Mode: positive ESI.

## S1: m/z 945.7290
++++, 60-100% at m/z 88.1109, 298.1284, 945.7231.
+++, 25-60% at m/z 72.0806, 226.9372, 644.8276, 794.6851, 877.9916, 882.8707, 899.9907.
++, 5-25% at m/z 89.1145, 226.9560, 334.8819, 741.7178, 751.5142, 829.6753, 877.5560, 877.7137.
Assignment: Low-mass fragments fit 88.1109 C5H14N+, 72.0806 C4H10N+.

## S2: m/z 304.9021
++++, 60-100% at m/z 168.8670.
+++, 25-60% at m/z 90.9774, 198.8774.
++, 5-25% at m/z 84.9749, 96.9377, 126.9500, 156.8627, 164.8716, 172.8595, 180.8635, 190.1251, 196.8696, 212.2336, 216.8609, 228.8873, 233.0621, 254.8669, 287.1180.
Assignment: Reads as inorganic or metal-containing ion. Confidence 0.80.

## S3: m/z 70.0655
++++, 60-100% at m/z 70.0649 [precursor].
+++, 25-60% at m/z 41.0387 [C3H5+ (loss of CH3N)], 43.0543 [C3H7+ (loss of HCN)], 54.0345 [C3H4N+ (loss of CH4)].
+, 0-5% at m/z 41.0650.
Assignment: Ion C4H8N+, likely [M+H]+ of C4H7N; structure open. Confidence 0.92.
Chance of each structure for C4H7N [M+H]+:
- Butyronitrile, CCCC#N (27%)
- Isobutyronitrile, CC(C)C#N (9%)
- 1-Pyrroline, C1=NCCC1 (4%)
- something else (60%)

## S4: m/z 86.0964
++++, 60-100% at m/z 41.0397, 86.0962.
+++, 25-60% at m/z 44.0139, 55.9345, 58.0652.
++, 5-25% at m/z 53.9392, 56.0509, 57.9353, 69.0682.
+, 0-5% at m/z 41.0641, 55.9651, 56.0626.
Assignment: Neutral losses: C2H4 to 58.0652, C2H7N to 41.0397. Low-mass fragments fit 58.0652 C3H8N+, 41.0397 C3H5+.

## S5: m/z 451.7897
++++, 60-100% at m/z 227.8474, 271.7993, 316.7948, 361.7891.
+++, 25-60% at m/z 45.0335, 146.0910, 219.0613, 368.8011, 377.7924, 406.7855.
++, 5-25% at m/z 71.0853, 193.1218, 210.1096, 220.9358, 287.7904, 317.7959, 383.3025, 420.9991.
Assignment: Low-mass fragments fit 146.0910 C5H12N3O2+, 71.0853 C5H11+, 45.0335 C2H5O+.

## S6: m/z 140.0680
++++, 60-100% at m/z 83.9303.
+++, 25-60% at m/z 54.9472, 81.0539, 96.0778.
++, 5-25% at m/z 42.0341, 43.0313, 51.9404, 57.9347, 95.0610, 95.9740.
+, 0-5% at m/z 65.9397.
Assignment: Neutral losses: CO2 to 96.0778. Low-mass fragments fit 95.0610 C5H7N2+, 42.0341 C2H4N+.

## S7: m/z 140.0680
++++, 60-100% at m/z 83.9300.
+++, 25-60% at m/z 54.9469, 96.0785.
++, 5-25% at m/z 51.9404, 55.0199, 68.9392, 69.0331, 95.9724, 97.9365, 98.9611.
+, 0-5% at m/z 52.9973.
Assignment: Reads as inorganic or metal-containing ion. Confidence 0.80.

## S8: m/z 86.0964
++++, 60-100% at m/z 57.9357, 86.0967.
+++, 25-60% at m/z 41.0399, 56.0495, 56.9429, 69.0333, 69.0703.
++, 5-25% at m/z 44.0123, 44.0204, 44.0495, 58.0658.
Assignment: Composition C5H12N+; not identified further. This scan alone may not settle the call.

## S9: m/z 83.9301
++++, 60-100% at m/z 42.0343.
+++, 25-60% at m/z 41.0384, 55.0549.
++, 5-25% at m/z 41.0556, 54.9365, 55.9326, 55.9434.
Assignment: No confident match or formula.

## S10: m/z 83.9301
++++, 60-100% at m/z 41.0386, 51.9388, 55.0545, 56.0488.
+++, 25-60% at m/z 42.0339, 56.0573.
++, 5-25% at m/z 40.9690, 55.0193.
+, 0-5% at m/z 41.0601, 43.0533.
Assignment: No confident match or formula.

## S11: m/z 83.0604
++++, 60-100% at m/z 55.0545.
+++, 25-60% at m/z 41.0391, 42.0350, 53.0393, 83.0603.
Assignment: Composition C4H7N2+; not identified further.

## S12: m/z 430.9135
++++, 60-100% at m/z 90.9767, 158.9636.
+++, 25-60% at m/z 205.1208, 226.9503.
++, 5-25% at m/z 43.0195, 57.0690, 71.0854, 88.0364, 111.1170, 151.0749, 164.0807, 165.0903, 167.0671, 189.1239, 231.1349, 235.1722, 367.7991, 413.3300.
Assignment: Low-mass fragments fit 111.1170 C8H15+, 71.0854 C5H11+, 57.0690 C4H9+.

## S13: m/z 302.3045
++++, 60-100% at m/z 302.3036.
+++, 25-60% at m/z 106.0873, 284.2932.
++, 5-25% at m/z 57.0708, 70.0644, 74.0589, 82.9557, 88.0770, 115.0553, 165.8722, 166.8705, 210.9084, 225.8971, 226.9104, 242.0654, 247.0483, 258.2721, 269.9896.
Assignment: Ion C18H40NO2+, likely [M+H]+ of C18H39NO2; structure open.

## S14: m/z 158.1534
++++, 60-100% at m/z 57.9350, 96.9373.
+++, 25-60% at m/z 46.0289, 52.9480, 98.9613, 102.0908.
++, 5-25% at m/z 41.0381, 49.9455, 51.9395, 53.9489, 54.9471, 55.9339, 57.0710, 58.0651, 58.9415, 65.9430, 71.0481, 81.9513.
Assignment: Best ion formula, uncertain: C9H20NO+. This spectrum alone may not be enough to confirm it. Much of the strong signal is not assigned to this ion.

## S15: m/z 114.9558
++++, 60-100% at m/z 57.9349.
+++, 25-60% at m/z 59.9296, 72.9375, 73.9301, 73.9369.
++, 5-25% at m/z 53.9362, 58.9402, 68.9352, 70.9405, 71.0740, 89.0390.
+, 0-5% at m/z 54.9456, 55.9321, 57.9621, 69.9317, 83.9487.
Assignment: Reads as inorganic or metal-containing ion. Confidence 0.80.

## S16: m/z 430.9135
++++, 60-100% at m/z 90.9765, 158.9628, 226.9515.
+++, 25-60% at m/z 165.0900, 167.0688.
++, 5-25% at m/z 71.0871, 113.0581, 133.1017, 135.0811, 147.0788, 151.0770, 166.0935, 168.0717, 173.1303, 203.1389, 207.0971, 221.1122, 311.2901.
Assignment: Low-mass fragments fit 135.0811 C9H11O+, 133.1017 C10H13+.

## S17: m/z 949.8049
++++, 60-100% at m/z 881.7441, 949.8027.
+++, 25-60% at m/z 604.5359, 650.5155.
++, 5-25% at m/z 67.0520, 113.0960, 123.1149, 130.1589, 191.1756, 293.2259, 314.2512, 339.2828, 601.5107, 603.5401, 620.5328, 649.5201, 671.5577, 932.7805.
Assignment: Neutral losses: NH3 to 932.7805, C5H8 to 881.7441. Low-mass fragments fit 130.1589 C8H20N+.

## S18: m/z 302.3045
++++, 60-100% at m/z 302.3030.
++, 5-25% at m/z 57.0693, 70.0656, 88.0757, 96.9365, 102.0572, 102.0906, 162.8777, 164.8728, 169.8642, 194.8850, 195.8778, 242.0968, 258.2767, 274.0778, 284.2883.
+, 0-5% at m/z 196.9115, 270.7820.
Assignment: Ion C18H40NO2+, likely [M+H]+ of C18H39NO2; structure open.

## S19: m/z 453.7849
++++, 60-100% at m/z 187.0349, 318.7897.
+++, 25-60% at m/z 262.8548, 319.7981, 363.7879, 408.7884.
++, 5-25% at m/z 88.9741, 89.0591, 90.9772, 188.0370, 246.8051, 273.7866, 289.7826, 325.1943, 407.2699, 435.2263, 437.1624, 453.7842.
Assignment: Reads as inorganic or metal-containing ion. Confidence 0.80.

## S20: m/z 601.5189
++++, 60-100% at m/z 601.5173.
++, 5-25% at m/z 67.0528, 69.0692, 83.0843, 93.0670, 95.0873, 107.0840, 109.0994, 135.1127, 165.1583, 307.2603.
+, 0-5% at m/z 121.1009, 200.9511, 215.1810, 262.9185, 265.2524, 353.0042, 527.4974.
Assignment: Best ion formula, uncertain: C39H69O4+.

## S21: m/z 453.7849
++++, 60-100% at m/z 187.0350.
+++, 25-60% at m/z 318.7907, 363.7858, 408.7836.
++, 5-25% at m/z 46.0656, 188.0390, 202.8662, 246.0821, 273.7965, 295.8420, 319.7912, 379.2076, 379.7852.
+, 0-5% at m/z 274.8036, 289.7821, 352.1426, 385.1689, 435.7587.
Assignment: Reads as inorganic or metal-containing ion. Confidence 0.80.

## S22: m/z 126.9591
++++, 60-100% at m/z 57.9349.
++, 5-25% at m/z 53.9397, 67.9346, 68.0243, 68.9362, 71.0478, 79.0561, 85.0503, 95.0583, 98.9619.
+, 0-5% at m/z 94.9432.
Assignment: Reads as inorganic or metal-containing ion. Confidence 0.80.

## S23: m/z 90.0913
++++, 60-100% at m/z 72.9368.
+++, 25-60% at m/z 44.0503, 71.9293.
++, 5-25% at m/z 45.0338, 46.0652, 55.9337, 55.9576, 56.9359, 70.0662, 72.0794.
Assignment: Ion C4H12NO+, likely [M+H]+ of C4H11NO; structure open. Much of the strong signal is not assigned to this ion.

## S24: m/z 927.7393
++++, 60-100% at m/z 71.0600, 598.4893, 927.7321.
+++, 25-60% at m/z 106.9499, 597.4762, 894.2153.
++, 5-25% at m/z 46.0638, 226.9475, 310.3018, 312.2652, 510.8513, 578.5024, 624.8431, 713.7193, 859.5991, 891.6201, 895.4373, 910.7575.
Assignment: Low-mass fragments fit 71.0600 C3H7N2+, 46.0638 C2H8N+.

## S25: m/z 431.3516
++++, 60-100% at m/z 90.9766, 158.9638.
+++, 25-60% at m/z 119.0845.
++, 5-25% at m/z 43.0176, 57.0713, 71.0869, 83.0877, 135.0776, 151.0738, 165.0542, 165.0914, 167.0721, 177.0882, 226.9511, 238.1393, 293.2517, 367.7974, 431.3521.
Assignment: Low-mass fragments fit 43.0176 C2H3O+.

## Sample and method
Source: Homo sapiens
Instrument: 6545 Q-TOF LC/MS
Title: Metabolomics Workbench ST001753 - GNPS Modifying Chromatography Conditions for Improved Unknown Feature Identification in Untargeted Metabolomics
Keywords: GNPS
Accession: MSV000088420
